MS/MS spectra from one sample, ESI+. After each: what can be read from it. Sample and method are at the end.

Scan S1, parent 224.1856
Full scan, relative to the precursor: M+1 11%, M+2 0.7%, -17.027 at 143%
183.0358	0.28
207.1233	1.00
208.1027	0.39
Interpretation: Best ion formula, uncertain: C10H26NO4+. This ion alone may not settle the call. Much of the strong signal is not assigned to this ion. Retention 27.1 min. Collision energy 35.

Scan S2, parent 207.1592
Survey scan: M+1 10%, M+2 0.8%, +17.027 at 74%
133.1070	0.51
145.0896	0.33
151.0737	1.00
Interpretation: Best ion formula, uncertain: C10H23O4+. This scan alone may not settle the call. Much of the strong signal is not assigned to this ion. Retention 27.1 min. Collision energy 35.

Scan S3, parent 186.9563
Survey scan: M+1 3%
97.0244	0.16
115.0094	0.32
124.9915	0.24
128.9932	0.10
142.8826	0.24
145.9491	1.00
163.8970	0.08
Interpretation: Reads as calcium adduct ion (CaC5H2NO3Na+). Retention 27.1 min. Collision energy 35.

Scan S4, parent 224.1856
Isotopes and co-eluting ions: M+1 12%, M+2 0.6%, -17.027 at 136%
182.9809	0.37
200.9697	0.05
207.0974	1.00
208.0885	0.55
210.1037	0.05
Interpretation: Best ion formula, uncertain: C10H26NO4+. This ion alone may not settle the call. Much of the strong signal is not assigned to this ion. Retention 27.1 min. Collision energy 35.

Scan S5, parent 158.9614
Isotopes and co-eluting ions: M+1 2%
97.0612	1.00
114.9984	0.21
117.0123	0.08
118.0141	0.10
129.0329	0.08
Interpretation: Reads as inorganic or metal-containing ion. This scan alone may not settle the call. Retention 27.1 min. Collision energy 35.

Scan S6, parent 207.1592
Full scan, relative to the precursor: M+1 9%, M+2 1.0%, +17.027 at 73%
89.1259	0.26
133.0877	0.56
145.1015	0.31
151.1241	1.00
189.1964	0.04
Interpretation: Best ion formula, uncertain: C10H23O4+. This scan alone may not settle the call. Much of the strong signal is not assigned to this ion. Retention 27.2 min. Collision energy 35.

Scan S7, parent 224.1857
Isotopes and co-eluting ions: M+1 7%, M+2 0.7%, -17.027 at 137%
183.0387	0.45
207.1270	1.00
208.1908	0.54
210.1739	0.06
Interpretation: Best ion formula, uncertain: C10H26NO4+. This ion alone may not settle the call. Much of the strong signal is not assigned to this ion. Retention 27.2 min. Collision energy 35.

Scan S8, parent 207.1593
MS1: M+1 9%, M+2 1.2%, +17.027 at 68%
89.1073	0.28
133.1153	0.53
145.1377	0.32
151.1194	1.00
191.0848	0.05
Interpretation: Best ion formula, uncertain: C10H23O4+. This scan alone may not settle the call. Much of the strong signal is not assigned to this ion. Retention 27.2 min. Collision energy 35.

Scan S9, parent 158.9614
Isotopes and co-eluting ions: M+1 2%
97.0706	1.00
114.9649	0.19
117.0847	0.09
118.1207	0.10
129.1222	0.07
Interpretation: Reads as inorganic or metal-containing ion. This scan alone may not settle the call. Retention 27.2 min. Collision energy 35.

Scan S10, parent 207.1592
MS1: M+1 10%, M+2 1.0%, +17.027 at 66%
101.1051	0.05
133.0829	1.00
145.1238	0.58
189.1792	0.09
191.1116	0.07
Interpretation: Best ion formula, uncertain: C10H23O4+. This scan alone may not settle the call. Much of the strong signal is not assigned to this ion. Retention 27.2 min. Collision energy 35.

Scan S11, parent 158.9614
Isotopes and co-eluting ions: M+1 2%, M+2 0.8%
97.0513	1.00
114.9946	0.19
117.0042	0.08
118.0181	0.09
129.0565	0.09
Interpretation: Reads as inorganic or metal-containing ion. This scan alone may not settle the call. Retention 27.3 min. Collision energy 35.

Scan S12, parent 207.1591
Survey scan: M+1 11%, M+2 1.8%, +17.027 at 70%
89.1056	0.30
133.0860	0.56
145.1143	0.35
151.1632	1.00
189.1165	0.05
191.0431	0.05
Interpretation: Ion C10H23O4+, likely [M+H]+ of C10H22O4; structure open. Much of the strong signal is not assigned to this ion. Retention 27.3 min. Collision energy 35.

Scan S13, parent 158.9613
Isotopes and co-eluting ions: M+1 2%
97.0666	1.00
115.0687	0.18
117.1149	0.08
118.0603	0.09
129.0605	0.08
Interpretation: Reads as inorganic or metal-containing ion. This scan alone may not settle the call. Retention 27.3 min. Collision energy 35.

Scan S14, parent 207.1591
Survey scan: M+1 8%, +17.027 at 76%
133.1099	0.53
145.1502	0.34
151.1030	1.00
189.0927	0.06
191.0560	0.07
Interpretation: Best ion formula, uncertain: C10H23O4+. This scan alone may not settle the call. Much of the strong signal is not assigned to this ion. Retention 27.3 min. Collision energy 35.

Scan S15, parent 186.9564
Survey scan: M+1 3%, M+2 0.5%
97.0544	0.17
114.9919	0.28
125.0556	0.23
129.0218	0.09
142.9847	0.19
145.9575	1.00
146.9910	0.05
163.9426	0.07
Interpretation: Reads as inorganic or metal-containing ion. This scan alone may not settle the call. Retention 27.5 min. Collision energy 35.

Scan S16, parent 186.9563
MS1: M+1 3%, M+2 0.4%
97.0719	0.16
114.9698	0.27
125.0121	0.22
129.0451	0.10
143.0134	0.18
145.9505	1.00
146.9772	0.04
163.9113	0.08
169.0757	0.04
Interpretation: Reads as inorganic or metal-containing ion. This scan alone may not settle the call. Retention 27.5 min. Collision energy 35.

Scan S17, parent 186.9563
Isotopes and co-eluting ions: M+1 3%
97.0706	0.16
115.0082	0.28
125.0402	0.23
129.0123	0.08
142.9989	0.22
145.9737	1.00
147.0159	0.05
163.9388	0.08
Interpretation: Reads as inorganic or metal-containing ion. This scan alone may not settle the call. Retention 27.6 min. Collision energy 35.

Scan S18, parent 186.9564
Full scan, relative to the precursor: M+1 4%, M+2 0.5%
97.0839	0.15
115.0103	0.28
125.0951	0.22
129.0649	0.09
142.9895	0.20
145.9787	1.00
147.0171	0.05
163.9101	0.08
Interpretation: Reads as inorganic or metal-containing ion. This scan alone may not settle the call. Retention 27.6 min. Collision energy 35.

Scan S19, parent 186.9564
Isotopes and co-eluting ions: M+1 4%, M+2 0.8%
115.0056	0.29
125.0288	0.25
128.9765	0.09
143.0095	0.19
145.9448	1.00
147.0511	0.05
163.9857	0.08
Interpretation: Reads as inorganic or metal-containing ion. This scan alone may not settle the call. Retention 27.7 min. Collision energy 35.

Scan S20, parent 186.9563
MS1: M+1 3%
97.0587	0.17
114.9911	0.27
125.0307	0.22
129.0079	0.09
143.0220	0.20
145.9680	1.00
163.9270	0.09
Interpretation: Reads as inorganic or metal-containing ion. This scan alone may not settle the call. Retention 27.7 min. Collision energy 35.

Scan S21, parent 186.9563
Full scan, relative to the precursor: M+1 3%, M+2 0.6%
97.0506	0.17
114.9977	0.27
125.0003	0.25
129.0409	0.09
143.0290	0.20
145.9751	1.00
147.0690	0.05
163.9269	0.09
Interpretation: Reads as inorganic or metal-containing ion. This scan alone may not settle the call. Retention 27.8 min. Collision energy 35.

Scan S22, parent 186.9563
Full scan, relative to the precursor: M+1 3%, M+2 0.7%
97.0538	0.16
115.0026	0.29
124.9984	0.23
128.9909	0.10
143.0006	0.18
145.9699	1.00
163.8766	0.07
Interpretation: Reads as inorganic or metal-containing ion. Retention 27.8 min. Collision energy 35.

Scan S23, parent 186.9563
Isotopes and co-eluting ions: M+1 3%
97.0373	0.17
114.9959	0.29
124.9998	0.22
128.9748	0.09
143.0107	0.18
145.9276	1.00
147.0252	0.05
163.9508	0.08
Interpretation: Reads as inorganic or metal-containing ion. This scan alone may not settle the call. Retention 27.9 min. Collision energy 35.

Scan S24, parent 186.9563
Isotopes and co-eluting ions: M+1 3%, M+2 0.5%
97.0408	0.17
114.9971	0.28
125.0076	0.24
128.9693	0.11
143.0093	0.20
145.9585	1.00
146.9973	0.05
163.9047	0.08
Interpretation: Reads as inorganic or metal-containing ion. This scan alone may not settle the call. Retention 27.9 min. Collision energy 35.

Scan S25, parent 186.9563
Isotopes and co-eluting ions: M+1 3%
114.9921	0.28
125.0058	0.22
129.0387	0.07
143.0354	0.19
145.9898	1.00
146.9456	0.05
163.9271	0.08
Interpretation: Reads as inorganic or metal-containing ion. This scan alone may not settle the call. Retention 28.0 min. Collision energy 35.

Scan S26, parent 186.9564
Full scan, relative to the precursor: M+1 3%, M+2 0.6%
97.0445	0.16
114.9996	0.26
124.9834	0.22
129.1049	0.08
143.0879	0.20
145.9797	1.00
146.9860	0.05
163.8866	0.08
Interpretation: Reads as inorganic or metal-containing ion. This scan alone may not settle the call. Retention 28.0 min. Collision energy 35.

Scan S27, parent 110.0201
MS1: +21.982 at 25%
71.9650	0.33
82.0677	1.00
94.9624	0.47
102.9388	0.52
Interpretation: Reads as inorganic or metal-containing ion. Retention 28.0 min. Collision energy 35.

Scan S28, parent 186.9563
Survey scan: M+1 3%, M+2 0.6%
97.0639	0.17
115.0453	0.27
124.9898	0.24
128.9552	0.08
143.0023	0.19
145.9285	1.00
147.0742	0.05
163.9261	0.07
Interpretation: Reads as inorganic or metal-containing ion. This scan alone may not settle the call. Retention 28.0 min. Collision energy 35.

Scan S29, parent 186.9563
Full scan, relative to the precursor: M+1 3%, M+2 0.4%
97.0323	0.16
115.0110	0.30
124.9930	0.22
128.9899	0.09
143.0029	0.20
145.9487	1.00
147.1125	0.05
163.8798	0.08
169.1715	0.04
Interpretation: Reads as calcium adduct ion (CaC5H2NO3Na+). Retention 28.1 min. Collision energy 35.

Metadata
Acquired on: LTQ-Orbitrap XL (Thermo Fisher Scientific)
Sample metadata: a blank or control run
Dataset: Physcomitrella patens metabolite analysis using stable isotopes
